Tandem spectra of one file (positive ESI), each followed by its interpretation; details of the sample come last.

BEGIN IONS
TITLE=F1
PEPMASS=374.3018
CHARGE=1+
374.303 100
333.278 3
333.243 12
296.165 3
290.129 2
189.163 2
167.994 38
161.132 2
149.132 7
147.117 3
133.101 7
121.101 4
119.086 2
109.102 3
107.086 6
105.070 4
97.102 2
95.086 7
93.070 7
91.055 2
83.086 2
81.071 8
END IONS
Composition C22H41NNaO2+; not identified further. Another ion of the same compound would help confirm this. Observed at 430 s.

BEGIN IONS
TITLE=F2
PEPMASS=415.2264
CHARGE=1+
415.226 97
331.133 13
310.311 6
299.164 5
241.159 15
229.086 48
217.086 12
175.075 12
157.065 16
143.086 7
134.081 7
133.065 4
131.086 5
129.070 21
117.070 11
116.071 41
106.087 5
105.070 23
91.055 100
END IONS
Small ions: 143.086 C11H11+, 134.081 C5H12NO3+, 129.070 C10H9+, 117.070 C9H9+, 116.071 C5H10NO2+, 105.070 C8H9+, 91.055 C7H7+. Candidate ion formulas, none certain: C20H35N2O5S+ 0.23. Observed at 433 s.

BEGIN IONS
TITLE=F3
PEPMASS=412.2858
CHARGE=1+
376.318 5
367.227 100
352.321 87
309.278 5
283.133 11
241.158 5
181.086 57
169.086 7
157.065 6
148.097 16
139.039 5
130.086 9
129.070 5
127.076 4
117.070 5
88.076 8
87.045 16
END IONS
Precursor loses C2H7N to 367.227. Small ions: 148.097 C6H14NO3+, 129.070 C10H9+, 88.076 C4H10NO+, 87.045 C4H7O2+. Observed at 434 s.

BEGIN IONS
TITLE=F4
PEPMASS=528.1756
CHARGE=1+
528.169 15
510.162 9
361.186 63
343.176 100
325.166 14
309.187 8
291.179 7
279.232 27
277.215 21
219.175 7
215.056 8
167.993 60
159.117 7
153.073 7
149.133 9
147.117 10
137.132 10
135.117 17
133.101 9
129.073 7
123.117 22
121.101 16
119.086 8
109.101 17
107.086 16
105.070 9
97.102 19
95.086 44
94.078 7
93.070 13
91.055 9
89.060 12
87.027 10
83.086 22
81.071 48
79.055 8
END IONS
Small ions: 159.117 C12H15+, 149.133 C11H17+, 147.117 C11H15+, 137.132 C10H17+, 135.117 C10H15+, 133.101 C10H13+, 123.117 C9H15+, 121.101 C9H13+, 119.086 C9H11+, 109.101 C8H13+, 107.086 C8H11+, 105.070 C8H9+, 97.102 C7H13+, 95.086 C7H11+, 93.070 C7H9+, 91.055 C7H7+, 89.060 C4H9O2+, 83.086 C6H11+, 81.071 C6H9+, 79.055 C6H7+. Candidate ion formulas, none certain: C20H34NO13S+ 0.13; C27H31NO8P+ 0.12. Observed at 428 s.

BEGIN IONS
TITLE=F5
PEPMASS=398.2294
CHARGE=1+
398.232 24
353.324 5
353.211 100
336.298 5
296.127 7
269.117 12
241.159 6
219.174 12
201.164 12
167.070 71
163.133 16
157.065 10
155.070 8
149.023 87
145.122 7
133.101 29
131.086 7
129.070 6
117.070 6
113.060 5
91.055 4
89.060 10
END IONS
Small ions: 163.133 C8H19O3+, 133.101 C10H13+, 131.086 C10H11+, 129.070 C10H9+, 117.070 C9H9+, 113.060 C6H9O2+, 89.060 C4H9O2+. Observed at 429 s.

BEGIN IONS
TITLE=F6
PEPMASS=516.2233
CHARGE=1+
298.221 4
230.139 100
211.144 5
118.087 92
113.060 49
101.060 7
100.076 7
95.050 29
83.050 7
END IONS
Tentatively Actinoflavoside, CC(O)C(C)C(=O)NC1CC(Oc2cc(CO)c3c(c2O)OC(c2ccccc2)CC3=O)OC(C)C1O or a related isomer (C27H33NO9, [M+H]+). Confidence 0.51. Observed at 435 s.
Fragment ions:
83.050 C5H7O+
95.050 C6H7O+
100.076 C5H10NO+
101.060 C5H9O2+
113.060 C6H9O2+
118.087 C5H12NO2+
230.139 C11H20NO4+
Structure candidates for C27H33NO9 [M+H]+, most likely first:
Actinoflavoside, CC(O)C(C)C(=O)NC1CC(Oc2cc(CO)c3c(c2O)OC(c2ccccc2)CC3=O)OC(C)C1O (25%)
not listed (75%)

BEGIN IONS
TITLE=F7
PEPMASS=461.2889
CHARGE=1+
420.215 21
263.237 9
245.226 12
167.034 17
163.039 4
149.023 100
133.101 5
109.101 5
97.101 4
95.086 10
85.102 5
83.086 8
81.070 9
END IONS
Tentatively 2-[(Z)-12-acetyloxyoctadec-9-enoyl]oxybenzoic acid, CCCCCCC(CC=CCCCCCCCC(=O)Oc1ccccc1C(=O)O)OC(C)=O or a related isomer (C27H40O6, [M+H]+). Confidence 0.50. Observed at 428 s.
Fragment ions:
81.070 C6H9+
83.086 C6H11+
85.102 C6H13+
95.086 C7H11+
97.101 C7H13+
109.101 C8H13+
133.101 C10H13+
149.023 C8H5O3+
163.039 C9H7O3+
167.034 C8H7O4+
245.226 C18H29+
263.237 C18H31O+ (loss of C9H10O5)

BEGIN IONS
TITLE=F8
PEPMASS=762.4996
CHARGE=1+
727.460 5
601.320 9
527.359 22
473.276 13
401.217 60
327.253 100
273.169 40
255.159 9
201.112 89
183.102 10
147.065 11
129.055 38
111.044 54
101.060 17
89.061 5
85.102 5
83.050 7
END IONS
Small ions: 111.044 C6H7O2+, 101.060 C5H9O2+, 83.050 C5H7O+. Observed at 431 s.

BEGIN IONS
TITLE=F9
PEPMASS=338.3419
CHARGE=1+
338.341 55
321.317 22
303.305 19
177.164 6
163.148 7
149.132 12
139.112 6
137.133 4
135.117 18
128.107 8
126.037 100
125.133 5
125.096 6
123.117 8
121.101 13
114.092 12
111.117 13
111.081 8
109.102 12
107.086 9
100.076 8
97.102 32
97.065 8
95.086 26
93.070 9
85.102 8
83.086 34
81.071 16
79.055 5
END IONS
Probably FA 22:1 amide, C22H43NO, as [M+H]+. Confidence 0.72. Observed at 430 s.
Fragment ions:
79.055 C6H7+
81.071 C6H9+
83.086 C6H11+
85.102 C6H13+
93.070 C7H9+
95.086 C7H11+
97.065 C6H9O+
97.102 C7H13+
100.076 C5H10NO+
107.086 C8H11+
109.102 C8H13+
111.081 C7H11O+
111.117 C8H15+
114.092 C6H12NO+
121.101 C9H13+
123.117 C9H15+
125.096 C8H13O+
125.133 C9H17+
128.107 C7H14NO+
135.117 C10H15+
137.133 C10H17+
139.112 C9H15O+ (loss of C13H29N)
149.132 C11H17+ (loss of C11H27NO)
163.148 C12H19+ (loss of C10H25NO)
177.164 C13H21+ (loss of C9H23NO)
303.305 C22H39+ (loss of H2O + NH3)
321.317 C22H41O+ (loss of NH3)
338.341 C22H44NO+ precursor

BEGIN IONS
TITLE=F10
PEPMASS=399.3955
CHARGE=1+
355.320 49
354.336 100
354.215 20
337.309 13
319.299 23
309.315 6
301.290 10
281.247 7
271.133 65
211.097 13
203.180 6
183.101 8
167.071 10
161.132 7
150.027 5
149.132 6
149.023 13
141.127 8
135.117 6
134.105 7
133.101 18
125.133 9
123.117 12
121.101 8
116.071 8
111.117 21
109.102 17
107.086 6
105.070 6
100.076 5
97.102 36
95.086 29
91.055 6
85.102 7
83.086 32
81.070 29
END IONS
Precursor loses C2H7N to 354.336. Small ions: 161.132 C12H17+, 149.132 C11H17+, 135.117 C10H15+, 133.101 C10H13+, 125.133 C9H17+, 123.117 C9H15+, 121.101 C9H13+, 116.071 C5H10NO2+, 111.117 C8H15+, 109.102 C8H13+, 107.086 C8H11+, 105.070 C8H9+, 97.102 C7H13+, 95.086 C7H11+, 91.055 C7H7+, 85.102 C6H13+, 83.086 C6H11+, 81.070 C6H9+. Observed at 432 s.

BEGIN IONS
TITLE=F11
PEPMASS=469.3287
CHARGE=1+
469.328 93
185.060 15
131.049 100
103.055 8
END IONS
C28H46NaO4+; most likely C28H46O4 as [M+Na]+. No structure assigned. Likely class: Benzene and substituted derivatives. This scan alone may not settle the call. Confidence 0.73. Observed at 427 s.
Fragment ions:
103.055 C8H7+
131.049 C9H7O+
185.060 C12H9O2+
469.328 C28H46NaO4+ precursor
Structure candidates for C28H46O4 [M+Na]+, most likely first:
Didecyl phthalate, CCCCCCCCCCOC(=O)c1ccccc1C(=O)OCCCCCCCCCC (29%)
bis(3-ethyl-2-methylheptan-2-yl) benzene-1,2-dicarboxylate, CCCCC(CC)C(C)(C)OC(=O)c1ccccc1C(=O)OC(C)(C)C(CC)CCCC (9%)
didecan-2-yl benzene-1,2-dicarboxylate, CCCCCCCCC(C)OC(=O)c1ccccc1C(=O)OC(C)CCCCCCCC (7%)
bis(2-propylheptyl) benzene-1,2-dicarboxylate, CCCCCC(CCC)COC(=O)c1ccccc1C(=O)OCC(CCC)CCCCC (4%)
not listed (51%)

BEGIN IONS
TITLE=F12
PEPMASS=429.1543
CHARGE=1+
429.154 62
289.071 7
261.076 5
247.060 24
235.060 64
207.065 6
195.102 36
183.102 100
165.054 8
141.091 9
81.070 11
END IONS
Ion formula probably C23H25O8+. Confidence 0.61. Observed at 433 s.
Fragment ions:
81.070 C6H9+
141.091 C8H13O2+
165.054 C9H9O3+
183.102 C10H15O3+
195.102 C11H15O3+
207.065 C11H11O4+
235.060 C12H11O5+ (loss of C11H14O3)
247.060 C13H11O5+ (loss of C10H14O3)
261.076 C14H13O5+ (loss of C9H12O3)
289.071 C15H13O6+ (loss of C8H12O2)
429.154 C23H25O8+ precursor

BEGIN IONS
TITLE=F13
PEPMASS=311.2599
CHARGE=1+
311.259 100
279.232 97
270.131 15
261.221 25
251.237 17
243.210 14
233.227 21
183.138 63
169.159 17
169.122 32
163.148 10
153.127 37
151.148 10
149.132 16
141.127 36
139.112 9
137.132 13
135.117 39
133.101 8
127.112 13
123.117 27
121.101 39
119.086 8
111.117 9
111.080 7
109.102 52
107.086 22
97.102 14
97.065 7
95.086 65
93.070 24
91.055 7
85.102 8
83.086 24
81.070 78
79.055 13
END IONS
Probably FA 18:2;O methyl ester, C19H34O3, as [M+H]+. Confidence 0.80. Observed at 429 s.
Fragment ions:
79.055 C6H7+
81.070 C6H9+
83.086 C6H11+
85.102 C6H13+
91.055 C7H7+
93.070 C7H9+
95.086 C7H11+
97.065 C6H9O+
97.102 C7H13+
107.086 C8H11+
109.102 C8H13+
111.080 C7H11O+
111.117 C8H15+
119.086 C9H11+ (loss of C10H24O3)
121.101 C9H13+ (loss of C10H22O3)
123.117 C9H15+ (loss of C10H20O3)
127.112 C8H15O+ (loss of C11H20O2)
133.101 C10H13+ (loss of C9H22O3)
135.117 C10H15+ (loss of C9H20O3)
137.132 C10H17+ (loss of C9H18O3)
139.112 C9H15O+ (loss of C10H20O2)
141.127 C9H17O+ (loss of C10H18O2)
149.132 C11H17+ (loss of C8H18O3)
151.148 C11H19+ (loss of C8H16O3)
153.127 C10H17O+ (loss of C9H18O2)
163.148 C12H19+ (loss of C7H16O3)
169.122 C10H17O2+ (loss of C9H18O)
169.159 C11H21O+ (loss of C8H14O2)
183.138 C11H19O2+ (loss of C8H16O)
233.227 C17H29+ (loss of C2H6O3)
243.210 C18H27+ (loss of CH8O3)
251.237 C17H31O+ (loss of C2H4O2)
261.221 C18H29O+ (loss of CH6O2)
279.232 C18H31O2+ (loss of CH4O)
311.259 C19H35O3+ precursor

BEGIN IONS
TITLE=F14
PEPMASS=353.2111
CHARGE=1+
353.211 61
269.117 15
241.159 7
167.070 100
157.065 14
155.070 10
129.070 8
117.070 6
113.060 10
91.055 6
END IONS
Ion formula probably C23H29O3+. Confidence 0.65. Observed at 429 s.
Fragment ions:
91.055 C7H7+
113.060 C6H9O2+
117.070 C9H9+
129.070 C10H9+
155.070 C8H11O3+ (loss of C15H18)
157.065 C11H9O+ (loss of C12H20O2)
167.070 C9H11O3+ (loss of C14H18)
241.159 C17H21O+ (loss of C6H8O2)
269.117 C17H17O3+ (loss of C6H12)
353.211 C23H29O3+ precursor

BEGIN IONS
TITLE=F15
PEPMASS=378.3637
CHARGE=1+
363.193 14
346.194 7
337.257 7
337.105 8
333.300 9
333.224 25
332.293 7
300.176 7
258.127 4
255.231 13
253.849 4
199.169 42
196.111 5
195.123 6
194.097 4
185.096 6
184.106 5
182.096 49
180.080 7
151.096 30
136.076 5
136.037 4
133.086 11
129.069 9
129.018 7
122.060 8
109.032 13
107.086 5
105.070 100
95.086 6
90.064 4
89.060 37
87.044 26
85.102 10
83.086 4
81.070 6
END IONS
Small ions: 133.086 C6H13O3+, 129.069 C10H9+, 105.070 C8H9+, 95.086 C7H11+, 89.060 C4H9O2+, 87.044 C4H7O2+, 85.102 C6H13+, 81.070 C6H9+. Observed at 429 s.

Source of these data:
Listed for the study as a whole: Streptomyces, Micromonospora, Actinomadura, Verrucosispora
Acquired on: Q Exactive
Strain: PTE-028
Time: 7 days
Material: bacterial culture crude extract
Extract: ethyl acetate
Method: Q Exactive, C18, positive mode
Medium: medium A1
Project: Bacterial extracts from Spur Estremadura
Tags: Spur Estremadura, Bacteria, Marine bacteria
